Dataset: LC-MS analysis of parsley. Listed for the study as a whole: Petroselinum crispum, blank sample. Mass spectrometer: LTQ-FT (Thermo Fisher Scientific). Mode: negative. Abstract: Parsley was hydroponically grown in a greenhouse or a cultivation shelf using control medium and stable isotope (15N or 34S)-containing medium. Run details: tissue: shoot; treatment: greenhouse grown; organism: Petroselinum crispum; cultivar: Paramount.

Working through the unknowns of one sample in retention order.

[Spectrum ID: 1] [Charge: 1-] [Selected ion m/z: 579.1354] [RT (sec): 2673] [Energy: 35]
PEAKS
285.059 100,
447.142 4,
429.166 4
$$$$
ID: Best ion formula, uncertain: C26H27O15-. This scan alone may not settle the call. Some main peaks are unassigned, so the spectrum may be mixed.

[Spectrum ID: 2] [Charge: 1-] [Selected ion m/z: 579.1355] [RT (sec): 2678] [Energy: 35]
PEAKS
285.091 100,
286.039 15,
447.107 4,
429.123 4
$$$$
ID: Composition C26H27O15-; not identified further. This scan alone may not settle the call.

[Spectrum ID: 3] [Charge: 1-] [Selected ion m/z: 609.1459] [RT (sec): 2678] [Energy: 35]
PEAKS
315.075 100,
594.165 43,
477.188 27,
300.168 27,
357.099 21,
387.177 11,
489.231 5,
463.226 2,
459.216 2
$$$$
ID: Best ion formula, uncertain: C27H29O16-. This scan alone may not settle the call.

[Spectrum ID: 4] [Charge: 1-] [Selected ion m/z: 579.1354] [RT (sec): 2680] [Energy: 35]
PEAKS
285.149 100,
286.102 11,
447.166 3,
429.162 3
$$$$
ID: Composition C26H27O15-; not identified further. This scan alone may not settle the call.
Peak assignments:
285.149 C18H21O3-

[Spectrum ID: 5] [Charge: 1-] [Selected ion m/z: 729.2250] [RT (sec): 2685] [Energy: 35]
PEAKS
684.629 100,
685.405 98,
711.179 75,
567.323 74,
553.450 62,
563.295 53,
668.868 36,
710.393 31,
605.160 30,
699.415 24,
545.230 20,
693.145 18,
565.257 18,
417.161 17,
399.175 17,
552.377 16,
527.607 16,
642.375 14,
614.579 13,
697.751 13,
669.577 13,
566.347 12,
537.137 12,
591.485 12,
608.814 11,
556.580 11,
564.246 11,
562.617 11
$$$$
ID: Best ion formula, uncertain: C32H41O19-. Some main peaks are unassigned, so the spectrum may be mixed.

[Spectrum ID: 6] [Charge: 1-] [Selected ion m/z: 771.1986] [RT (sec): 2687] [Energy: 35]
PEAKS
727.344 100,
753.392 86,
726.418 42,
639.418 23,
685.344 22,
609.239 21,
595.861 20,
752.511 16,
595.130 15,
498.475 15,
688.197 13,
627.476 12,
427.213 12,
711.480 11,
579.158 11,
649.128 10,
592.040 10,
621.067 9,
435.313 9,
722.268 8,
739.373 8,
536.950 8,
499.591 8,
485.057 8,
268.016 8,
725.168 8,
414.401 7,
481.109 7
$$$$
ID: Best ion formula, uncertain: C33H39O21-. Some main peaks are unassigned, so the spectrum may be mixed.

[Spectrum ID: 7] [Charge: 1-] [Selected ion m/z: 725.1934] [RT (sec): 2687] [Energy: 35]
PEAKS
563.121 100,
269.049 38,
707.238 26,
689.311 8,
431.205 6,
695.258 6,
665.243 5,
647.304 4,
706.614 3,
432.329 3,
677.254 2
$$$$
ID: Best ion formula, uncertain: C32H37O19-. This ion alone may not settle the call.
Peak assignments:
563.121 C29H23O12- loss of C3H14O7

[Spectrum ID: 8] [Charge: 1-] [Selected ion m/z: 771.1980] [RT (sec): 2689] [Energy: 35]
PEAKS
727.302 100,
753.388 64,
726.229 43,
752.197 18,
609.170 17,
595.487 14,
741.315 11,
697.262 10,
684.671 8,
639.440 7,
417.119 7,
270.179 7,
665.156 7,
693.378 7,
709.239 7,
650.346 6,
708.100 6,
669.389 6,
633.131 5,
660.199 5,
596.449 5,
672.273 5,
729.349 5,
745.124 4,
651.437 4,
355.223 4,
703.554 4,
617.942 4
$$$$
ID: Best ion formula, uncertain: C33H39O21-. Some main peaks are unassigned, so the spectrum may be mixed.

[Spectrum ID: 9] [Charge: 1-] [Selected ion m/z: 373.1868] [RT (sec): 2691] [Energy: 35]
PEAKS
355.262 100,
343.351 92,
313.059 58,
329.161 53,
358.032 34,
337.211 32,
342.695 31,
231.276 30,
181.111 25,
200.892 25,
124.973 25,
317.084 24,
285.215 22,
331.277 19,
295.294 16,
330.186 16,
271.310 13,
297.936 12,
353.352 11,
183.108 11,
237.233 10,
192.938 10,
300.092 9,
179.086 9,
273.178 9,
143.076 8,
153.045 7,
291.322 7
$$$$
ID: Best ion formula, uncertain: C18H29O8-. Some main peaks are unassigned, so the spectrum may be mixed.

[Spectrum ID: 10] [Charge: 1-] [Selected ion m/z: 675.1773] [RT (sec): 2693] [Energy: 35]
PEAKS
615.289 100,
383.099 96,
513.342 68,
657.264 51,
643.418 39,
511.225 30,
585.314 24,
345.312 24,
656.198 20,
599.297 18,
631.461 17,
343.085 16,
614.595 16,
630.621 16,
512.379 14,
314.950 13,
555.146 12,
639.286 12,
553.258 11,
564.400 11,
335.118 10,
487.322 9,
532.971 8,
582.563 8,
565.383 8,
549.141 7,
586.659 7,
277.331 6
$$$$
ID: Best ion formula, uncertain: C28H35O19-. Some main peaks are unassigned, so the spectrum may be mixed.

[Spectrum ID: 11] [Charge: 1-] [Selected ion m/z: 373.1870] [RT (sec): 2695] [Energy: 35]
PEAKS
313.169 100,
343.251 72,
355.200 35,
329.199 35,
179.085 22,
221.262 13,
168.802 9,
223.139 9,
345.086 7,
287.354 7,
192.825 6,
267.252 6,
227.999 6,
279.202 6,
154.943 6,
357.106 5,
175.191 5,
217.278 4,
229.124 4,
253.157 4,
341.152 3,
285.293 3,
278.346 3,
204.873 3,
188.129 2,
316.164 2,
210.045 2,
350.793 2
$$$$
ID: Best ion formula, uncertain: C18H29O8-. Some main peaks are unassigned, so the spectrum may be mixed.

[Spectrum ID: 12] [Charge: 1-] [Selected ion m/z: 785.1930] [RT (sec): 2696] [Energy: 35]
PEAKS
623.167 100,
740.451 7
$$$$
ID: Composition C37H37O19-; not identified further. This scan alone may not settle the call.

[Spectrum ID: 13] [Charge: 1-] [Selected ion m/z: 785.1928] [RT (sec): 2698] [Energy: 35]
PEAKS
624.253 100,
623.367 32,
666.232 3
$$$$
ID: Best ion formula, uncertain: C37H37O19-. This scan alone may not settle the call. Some main peaks are unassigned, so the spectrum may be mixed.

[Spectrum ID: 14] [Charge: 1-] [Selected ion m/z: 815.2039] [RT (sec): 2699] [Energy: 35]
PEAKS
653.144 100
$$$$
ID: Best ion formula, uncertain: C38H39O20-. This scan alone may not settle the call. Some main peaks are unassigned, so the spectrum may be mixed.

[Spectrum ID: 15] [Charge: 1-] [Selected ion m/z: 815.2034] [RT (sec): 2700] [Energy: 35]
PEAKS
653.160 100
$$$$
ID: Best ion formula, uncertain: C38H39O20-. This scan alone may not settle the call.

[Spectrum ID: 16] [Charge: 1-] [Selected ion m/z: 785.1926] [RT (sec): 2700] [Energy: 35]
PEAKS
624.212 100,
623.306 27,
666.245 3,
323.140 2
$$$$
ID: Composition C37H37O19-; not identified further. This scan alone may not settle the call. Some main peaks are unassigned, so the spectrum may be mixed.

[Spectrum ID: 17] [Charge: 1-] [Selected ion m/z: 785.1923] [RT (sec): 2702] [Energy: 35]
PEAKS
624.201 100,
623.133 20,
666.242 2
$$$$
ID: Best ion formula, uncertain: C37H37O19-. This scan alone may not settle the call.

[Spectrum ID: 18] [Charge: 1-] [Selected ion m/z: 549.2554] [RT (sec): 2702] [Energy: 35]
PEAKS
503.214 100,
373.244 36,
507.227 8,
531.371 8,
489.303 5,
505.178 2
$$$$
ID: Best ion formula, uncertain: C25H41O13-. This scan alone may not settle the call.
Peak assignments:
503.214 C23H35O12- loss of C2H6O

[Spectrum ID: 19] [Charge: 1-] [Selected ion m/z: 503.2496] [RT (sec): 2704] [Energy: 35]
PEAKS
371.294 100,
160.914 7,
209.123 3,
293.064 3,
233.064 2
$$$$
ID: Best ion formula, uncertain: C24H39O11-. This ion alone may not settle the call. Some main peaks are unassigned, so the spectrum may be mixed.
